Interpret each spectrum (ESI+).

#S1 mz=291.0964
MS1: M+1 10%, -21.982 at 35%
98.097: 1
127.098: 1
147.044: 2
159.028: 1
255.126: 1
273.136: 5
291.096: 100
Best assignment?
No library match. No formula scored well. Fragments with one fitting formula: 127.098 C5H11N4+, 98.097 C6H12N+. tR 25 s. CE 30.

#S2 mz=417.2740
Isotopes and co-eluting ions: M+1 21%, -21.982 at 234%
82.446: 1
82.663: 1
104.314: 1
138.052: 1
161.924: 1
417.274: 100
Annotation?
Ion formula C22H38N2NaO4+; adduct and structure open. Another ion of the same compound would help confirm this. tR 34 s. CE 30.

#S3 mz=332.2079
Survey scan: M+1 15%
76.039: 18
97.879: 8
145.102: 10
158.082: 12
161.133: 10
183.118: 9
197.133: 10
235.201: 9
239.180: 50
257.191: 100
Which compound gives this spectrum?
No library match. No formula scored well. Fragments with one fitting formula: 158.082 C7H12NO3+, 76.039 C2H6NO2+. tR 38 s. CE 30.

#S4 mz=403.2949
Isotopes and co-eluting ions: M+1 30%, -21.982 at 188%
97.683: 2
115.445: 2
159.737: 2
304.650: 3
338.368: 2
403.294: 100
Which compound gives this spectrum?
Ion formula C22H40N2NaO3+; adduct and structure open. Another ion of the same compound would help confirm this. tR 42 s. CE 30.

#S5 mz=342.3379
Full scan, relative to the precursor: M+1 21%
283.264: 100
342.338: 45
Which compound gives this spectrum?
Ion formula C21H44NO2+; adduct and structure open. A better scan would help confirm this. (p = 0.97). tR 117 s. CE 30.
Peak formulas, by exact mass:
  283.264 C18H35O2+ (loss of C3H9N)
  342.338 C21H44NO2+ (precursor)

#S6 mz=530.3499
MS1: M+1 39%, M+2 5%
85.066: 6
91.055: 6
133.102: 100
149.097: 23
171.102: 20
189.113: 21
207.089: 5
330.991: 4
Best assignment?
Likely formula C31H44O6 ([M+NH4]+, ion C31H48NO6+). (p = 0.87). tR 118 s. CE 30.
Peak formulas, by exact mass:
  85.066 C5H9O+
  91.055 C7H7+
  133.102 C10H13+
  149.097 C10H13O+
  171.102 C9H15O3+
  189.113 C9H17O4+

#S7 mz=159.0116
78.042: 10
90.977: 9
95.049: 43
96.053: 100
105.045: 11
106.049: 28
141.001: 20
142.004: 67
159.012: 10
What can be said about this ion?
Ion formula C6H7O3S+; adduct and structure open. Some main peaks are unassigned, so the spectrum may be mixed. The spectrum may be mixed. tR 124 s. CE 30.

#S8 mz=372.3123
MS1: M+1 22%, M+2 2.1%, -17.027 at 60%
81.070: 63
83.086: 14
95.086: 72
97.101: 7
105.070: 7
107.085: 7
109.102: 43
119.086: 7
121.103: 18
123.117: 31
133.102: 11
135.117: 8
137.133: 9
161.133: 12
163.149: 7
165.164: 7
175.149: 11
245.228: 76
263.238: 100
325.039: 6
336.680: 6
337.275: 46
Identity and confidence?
Likely formula C21H38O4 ([M+NH4]+, ion C21H42NO4+). (p = 0.99). tR 135 s. CE 30.
Peak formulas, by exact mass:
  81.070 C6H9+
  83.086 C6H11+
  95.086 C7H11+
  97.101 C7H13+
  105.070 C8H9+
  107.085 C8H11+
  109.102 C8H13+
  119.086 C9H11+
  123.117 C9H15+
  133.102 C10H13+
  135.117 C10H15+
  137.133 C10H17+
  161.133 C12H17+
  163.149 C12H19+
  165.164 C12H21+
  175.149 C13H19+
  245.228 C18H29+
  263.238 C18H31O+
  337.275 C21H37O3+ (loss of H2O + NH3)

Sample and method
Organism: Homo sapiens
Acquired on: Thermo Q Exactive Plus Orbitrap
Sample metadata: time: time point 15; method: CSH, positive mode; material: jejunum lumen supernatant; factor: Time point 15
Dataset: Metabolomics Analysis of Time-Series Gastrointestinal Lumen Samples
